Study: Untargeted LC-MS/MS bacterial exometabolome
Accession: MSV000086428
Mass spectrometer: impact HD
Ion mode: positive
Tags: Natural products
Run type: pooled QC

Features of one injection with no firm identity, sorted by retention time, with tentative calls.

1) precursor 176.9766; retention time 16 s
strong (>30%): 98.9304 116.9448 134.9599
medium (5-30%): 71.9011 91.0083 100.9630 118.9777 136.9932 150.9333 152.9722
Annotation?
Reads as inorganic or metal-containing ion.

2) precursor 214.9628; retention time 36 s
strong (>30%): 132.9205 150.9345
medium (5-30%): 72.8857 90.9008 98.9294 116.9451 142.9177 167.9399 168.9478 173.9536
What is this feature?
Reads as inorganic or metal-containing ion.

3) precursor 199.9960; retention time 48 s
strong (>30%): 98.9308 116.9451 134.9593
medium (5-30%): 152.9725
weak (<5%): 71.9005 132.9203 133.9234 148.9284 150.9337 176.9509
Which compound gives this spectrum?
Reads as inorganic or metal-containing ion.

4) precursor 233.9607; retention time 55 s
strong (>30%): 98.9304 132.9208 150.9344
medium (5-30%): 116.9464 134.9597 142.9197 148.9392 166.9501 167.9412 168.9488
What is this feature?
Reads as inorganic or metal-containing ion.

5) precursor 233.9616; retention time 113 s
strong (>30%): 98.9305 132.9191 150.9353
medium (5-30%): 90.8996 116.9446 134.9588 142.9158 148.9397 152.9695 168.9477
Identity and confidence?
Reads as inorganic or metal-containing ion.

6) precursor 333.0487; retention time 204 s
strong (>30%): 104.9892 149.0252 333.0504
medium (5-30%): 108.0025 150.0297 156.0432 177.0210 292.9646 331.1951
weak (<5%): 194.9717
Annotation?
Reads as inorganic or metal-containing ion. This scan alone may not settle the call.

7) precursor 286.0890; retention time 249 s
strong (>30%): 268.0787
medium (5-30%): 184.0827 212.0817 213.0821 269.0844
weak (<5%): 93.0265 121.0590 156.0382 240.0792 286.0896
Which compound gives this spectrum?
Candidate ion formulas, none certain: C16H13FNO3+ (score 0.25, explains 71%). Neutral losses: H2O to 268.0787.

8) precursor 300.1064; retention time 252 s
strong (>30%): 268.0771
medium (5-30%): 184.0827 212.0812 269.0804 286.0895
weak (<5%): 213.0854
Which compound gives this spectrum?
Candidate ion formulas, none certain: C11H19NNaO7+ (score 0.18, explains 60%).

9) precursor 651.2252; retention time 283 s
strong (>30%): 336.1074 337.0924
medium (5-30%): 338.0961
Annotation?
Candidate ion formulas, none certain: C38H35O10+ (score 0.28, explains 92%).

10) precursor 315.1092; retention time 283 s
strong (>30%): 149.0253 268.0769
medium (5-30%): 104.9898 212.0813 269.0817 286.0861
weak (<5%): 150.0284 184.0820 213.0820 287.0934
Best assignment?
Candidate ion formulas, none certain: C18H17ClFN2+ (score 0.29, explains 59%).

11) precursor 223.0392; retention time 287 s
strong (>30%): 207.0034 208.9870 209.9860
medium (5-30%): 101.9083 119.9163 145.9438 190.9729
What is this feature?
Reads as inorganic or metal-containing ion.

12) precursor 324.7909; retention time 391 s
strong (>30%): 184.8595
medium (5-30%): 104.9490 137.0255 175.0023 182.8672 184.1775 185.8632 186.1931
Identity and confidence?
Reads as inorganic or metal-containing ion.
